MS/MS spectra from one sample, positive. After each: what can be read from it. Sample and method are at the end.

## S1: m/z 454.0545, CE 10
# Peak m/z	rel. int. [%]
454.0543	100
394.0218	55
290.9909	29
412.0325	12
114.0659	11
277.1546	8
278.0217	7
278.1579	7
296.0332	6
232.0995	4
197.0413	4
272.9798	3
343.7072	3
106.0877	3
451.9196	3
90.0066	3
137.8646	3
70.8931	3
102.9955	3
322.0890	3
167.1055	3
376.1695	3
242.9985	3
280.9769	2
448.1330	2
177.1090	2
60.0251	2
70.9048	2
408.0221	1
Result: Precursor loses C6H8O6 to 278.0217. Fragments with one fitting formula: 114.0659 C4H8N3O+. Formula: undetermined. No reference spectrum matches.

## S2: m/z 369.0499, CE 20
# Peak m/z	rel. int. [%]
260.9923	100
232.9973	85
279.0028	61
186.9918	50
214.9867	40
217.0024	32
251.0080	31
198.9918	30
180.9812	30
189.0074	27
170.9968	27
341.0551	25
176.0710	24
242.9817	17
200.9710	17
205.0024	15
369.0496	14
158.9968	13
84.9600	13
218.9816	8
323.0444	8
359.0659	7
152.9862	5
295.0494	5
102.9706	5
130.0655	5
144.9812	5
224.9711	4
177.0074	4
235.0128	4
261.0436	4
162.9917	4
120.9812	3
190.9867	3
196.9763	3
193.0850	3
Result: Likely metal adduct ion.

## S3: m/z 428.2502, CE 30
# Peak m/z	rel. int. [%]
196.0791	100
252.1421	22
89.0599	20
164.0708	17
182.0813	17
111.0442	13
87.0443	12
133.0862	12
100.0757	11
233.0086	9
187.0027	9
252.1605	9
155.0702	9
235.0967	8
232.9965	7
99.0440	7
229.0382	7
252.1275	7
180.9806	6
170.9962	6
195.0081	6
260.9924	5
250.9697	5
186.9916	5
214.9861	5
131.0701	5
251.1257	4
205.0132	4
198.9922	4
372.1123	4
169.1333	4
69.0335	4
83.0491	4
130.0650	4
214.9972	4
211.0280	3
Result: Ion formula probably C18H38NO10+. This ion alone may not settle the call.

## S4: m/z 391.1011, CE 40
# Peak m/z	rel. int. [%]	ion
215.0685	100	C11H12NaO3+
144.0449	74
149.0238	46	C8H5O3+
130.0658	23
130.0865	16
169.0651	12	C12H9O+
264.0551	11
282.0659	11
267.0419	8
84.0810	7
257.9850	7
256.9781	7
207.0096	6
285.1145	6
246.0449	6
247.0495	5
308.0441	5
233.0656	5	C9H13O7+
70.0653	5
56.9648	5
208.0075	5
217.0376	5
116.9863	5
52.0428	5
123.0308	4
376.9896	4
92.8994	3
56.0544	2
Result: Ion formula probably C17H20NaO9+. A better scan would help confirm this.

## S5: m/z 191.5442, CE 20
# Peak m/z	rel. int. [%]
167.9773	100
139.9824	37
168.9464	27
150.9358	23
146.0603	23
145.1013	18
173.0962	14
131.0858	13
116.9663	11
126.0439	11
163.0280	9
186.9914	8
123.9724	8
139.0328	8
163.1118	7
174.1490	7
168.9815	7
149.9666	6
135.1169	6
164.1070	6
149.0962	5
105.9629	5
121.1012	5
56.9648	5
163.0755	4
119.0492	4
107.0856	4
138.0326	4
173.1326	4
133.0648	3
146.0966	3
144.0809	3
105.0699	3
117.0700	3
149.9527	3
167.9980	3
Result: Formula: undetermined. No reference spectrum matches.

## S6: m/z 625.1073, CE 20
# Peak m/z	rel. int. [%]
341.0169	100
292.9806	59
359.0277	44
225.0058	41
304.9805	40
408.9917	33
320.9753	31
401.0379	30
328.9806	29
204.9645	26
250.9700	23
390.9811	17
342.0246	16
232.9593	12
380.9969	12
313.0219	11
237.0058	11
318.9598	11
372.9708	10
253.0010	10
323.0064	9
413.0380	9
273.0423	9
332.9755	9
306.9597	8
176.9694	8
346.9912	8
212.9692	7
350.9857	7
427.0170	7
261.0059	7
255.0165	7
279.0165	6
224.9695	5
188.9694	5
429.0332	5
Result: Candidate ion formulas, none certain: C26H26ClN2O14+ (score 0.11, explains 100%). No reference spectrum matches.

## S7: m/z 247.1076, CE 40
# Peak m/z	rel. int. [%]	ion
91.0544	100	C7H7+
84.0446	41	C4H6NO+
129.0656	8	C5H9N2O2+
56.9648	6
136.0755	6	C8H10NO+
130.0651	5	C9H8N+
84.9595	4
184.0644	4
131.0855	4	C10H11+
98.9753	4
145.0646	4
121.0648	3
159.0800	3
86.0962	3
93.0696	3
57.0699	3
201.1021	3
145.1008	3
81.0698	3
102.9701	3
117.0698	3
196.0285	3
57.0335	3
181.9898	3
238.1695	3
195.9081	3
201.1380	3
95.0851	2
130.0180	2
81.0333	2
218.0491	2
128.9290	2
166.8193	2
205.0492	2
238.1843	2
69.0700	2
Result: [M+H]+ of C13H14N2O3; best candidate, uncertain: Antineoplaston A10, O=C1CCC(NC(=O)Cc2ccccc2)C(=O)N1.
Structure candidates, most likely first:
Antineoplaston A10, O=C1CCC(NC(=O)Cc2ccccc2)C(=O)N1 as [M+H]+ 63%
Phenylacetylglutamine, NC(=O)CCC(NC(=O)Cc1ccccc1)C(=O)O as [M+H-H2O]+ 11%
O=C1CCC(NC(=O)C2=CC=CCC=C2)C(=O)N1 as [M+H]+ 4%
other 22%

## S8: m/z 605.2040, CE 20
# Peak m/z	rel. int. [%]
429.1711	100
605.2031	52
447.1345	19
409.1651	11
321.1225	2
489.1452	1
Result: Precursor loses C6H8O6 to 429.1711. Candidate ion formulas, none certain: C34H29N4O7+ (score 0.15, explains 93%). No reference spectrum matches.

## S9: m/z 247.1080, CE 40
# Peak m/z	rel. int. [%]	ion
91.0544	100	C7H7+
84.0445	44	C4H6NO+
129.0658	10	C5H9N2O2+
56.9648	7
84.9595	6
182.9961	6
136.0758	4
178.2251	4
184.0645	4
129.0116	3
201.0068	3
130.0653	3
145.1007	3
131.0856	3
105.0697	3
201.0910	3
81.0699	3
57.0698	3
102.8754	3
116.9861	3
107.0490	3
201.1377	3
107.0853	3
55.9345	2
196.0283	2
141.0694	2
173.0961	2
88.0394	2
84.0809	2
135.0802	2
213.0618	2
194.9733	2
220.9296	2
67.0543	2
187.1488	2
146.9964	2
Result: Likely formula C13H14N2O3 ([M+H]+, ion C13H15N2O3+). Likely class: Carboxylic acids and derivatives.
Structure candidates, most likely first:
Antineoplaston A10, O=C1CCC(NC(=O)Cc2ccccc2)C(=O)N1 as [M+H]+ 30%
O=C1CCC(NC(=O)C2=CCC=CC=C2)C(=O)N1 as [M+H]+ 4%
Phenylacetylglutamine, NC(=O)CCC(NC(=O)Cc1ccccc1)C(=O)O as [M+H-H2O]+ 4%
other 62%

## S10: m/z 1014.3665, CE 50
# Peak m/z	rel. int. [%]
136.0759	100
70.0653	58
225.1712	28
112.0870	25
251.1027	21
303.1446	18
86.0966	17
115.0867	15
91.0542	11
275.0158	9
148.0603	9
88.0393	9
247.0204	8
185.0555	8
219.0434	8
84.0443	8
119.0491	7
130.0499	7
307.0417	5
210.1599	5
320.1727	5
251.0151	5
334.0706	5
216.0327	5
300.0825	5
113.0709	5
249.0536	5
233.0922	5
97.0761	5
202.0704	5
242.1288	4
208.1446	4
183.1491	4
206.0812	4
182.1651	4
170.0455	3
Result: Fragments with one fitting formula: 136.0759 C8H10NO+, 130.0499 C5H8NO3+, 115.0867 C5H11N2O+, 112.0870 C5H10N3+, 91.0542 C7H7+, 88.0393 C3H6NO2+, 86.0966 C5H12N+, 84.0443 C4H6NO+, 70.0653 C4H8N+. Possible markers: 136.0759 (tyrosine immonium), 86.0966 (leucine or isoleucine immonium), 70.0653 (proline immonium). Formula: undetermined. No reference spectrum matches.

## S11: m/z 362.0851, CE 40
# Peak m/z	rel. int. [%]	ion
85.0286	100	C4H5O2+
186.0527	78	C9H9NNaO2+
137.0963	27	C9H13O+
119.0858	25	C9H11+
95.0857	14	C7H11+
165.0912	13	C10H13O2+
60.0810	12	C3H10N+
199.0215	12	C6H8NaO6+
147.0806	8	C10H11O+
144.1019	6	C7H14NO2+
109.1012	6	C8H13+
136.0214	5
204.0633	4	C9H11NNaO3+
159.1017	4
181.0108	4
91.0543	4
84.0808	3
103.0390	3
93.0699	3
178.2259	3
114.0662	3
227.0795	2
112.0757	2
145.0499	2
86.0964	2
105.0697	2
155.1066	2
201.1125	2
123.0804	2
353.4106	2
153.1118	2
58.9335	2
356.7285	2
312.1364	2
65.9829	2
177.0554	2
Result: Likely formula C15H17NO8 ([M+Na]+, ion C15H17NNaO8+). A better scan would help confirm this.

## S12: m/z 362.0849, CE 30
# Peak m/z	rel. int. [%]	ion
186.0526	100	C9H9NNaO2+
85.0285	18	C4H5O2+
199.0212	10	C6H8NaO6+
168.1384	9
86.0963	9	C5H12N+
137.0959	7	C9H13O+
165.0908	5	C10H13O2+
274.8044	5
229.2829	4
274.3022	4
234.8577	4
349.7470	4
272.7852	4
323.0558	4
69.9374	3
68.0231	2
203.8263	2
332.9802	2
Result: Likely formula C15H17NO8 ([M+Na]+, ion C15H17NNaO8+). Likely class: Organooxygen compounds.
Structure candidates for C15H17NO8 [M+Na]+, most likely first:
6-Hydroxy-5-methoxyindole glucuronide, COc1cc2cc[nH]c2cc1OC1OC(C(=O)O)C(O)C(O)C1O 7%
5-Hydroxy-6-methoxyindole glucuronide, COc1cc2[nH]ccc2cc1OC1OC(C(=O)O)C(O)C(O)C1O 3%
other 90%

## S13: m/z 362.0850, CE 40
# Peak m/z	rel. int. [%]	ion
85.0286	100	C4H5O2+
119.0856	31	C9H11+
137.0962	22	C9H13O+
186.0527	21	C9H9NNaO2+
109.1011	21	C8H13+
95.0855	18	C7H11+
60.0808	14	C3H10N+
165.0909	13	C10H13O2+
144.1018	11	C7H14NO2+
162.9912	8
147.0805	8	C10H11O+
145.0158	7
57.9782	6
300.1320	6
222.9168	6
288.0244	6
209.0465	6
330.0162	5
91.0544	5	C7H7+
174.1816	5
138.8734	5
60.9606	4
315.9836	4
Result: Likely formula C15H17NO8 ([M+Na]+, ion C15H17NNaO8+). Likely class: Organooxygen compounds. A better scan would help confirm this.

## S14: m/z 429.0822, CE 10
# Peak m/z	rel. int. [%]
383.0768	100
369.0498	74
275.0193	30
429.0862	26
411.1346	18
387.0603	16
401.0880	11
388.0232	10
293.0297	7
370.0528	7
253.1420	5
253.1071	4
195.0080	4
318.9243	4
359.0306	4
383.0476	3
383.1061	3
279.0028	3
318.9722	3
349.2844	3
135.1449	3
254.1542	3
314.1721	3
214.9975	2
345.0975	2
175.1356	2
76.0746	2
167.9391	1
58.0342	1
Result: Precursor loses CO to 401.0880, CH2O2 to 383.0768. Formula: undetermined. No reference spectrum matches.

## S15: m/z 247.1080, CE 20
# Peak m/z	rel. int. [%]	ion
129.0661	100	C5H9N2O2+
91.0544	84	C7H7+
136.0759	33	C8H10NO+
84.0446	28	C4H6NO+
247.1066	15	precursor
219.0176	8
224.0007	7
182.9960	6
132.1020	6
219.0909	5
201.0071	5
201.0906	5
224.0226	5
229.0969	5	C13H13N2O2+ loss of H2O
178.2285	5
229.0853	4
205.9903	4
229.1582	3
108.9828	3
167.0699	3
203.2612	3
237.0281	3
223.9027	3
229.1225	3
119.0851	3
81.0698	3
186.9921	3
83.9937	3
217.8387	3
154.1690	2
52.0642	2
184.0569	2
Result: [M+H]+ of C13H14N2O3; best candidate, uncertain: Antineoplaston A10, O=C1CCC(NC(=O)Cc2ccccc2)C(=O)N1. Likely class: Carboxylic acids and derivatives.
Structure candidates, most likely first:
Antineoplaston A10, O=C1CCC(NC(=O)Cc2ccccc2)C(=O)N1 as [M+H]+ 66%
Phenylacetylglutamine, NC(=O)CCC(NC(=O)Cc1ccccc1)C(=O)O as [M+H-H2O]+ 11%
O=C1CCC(NC(=O)C2=CC=CCC=C2)C(=O)N1 as [M+H]+ 4%
other 19%

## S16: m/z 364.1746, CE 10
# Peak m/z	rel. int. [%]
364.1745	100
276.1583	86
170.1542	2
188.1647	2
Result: Ion formula probably C19H26NO6+. Possibly formed in the source.

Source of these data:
Study organism: Homo sapiens
Dataset: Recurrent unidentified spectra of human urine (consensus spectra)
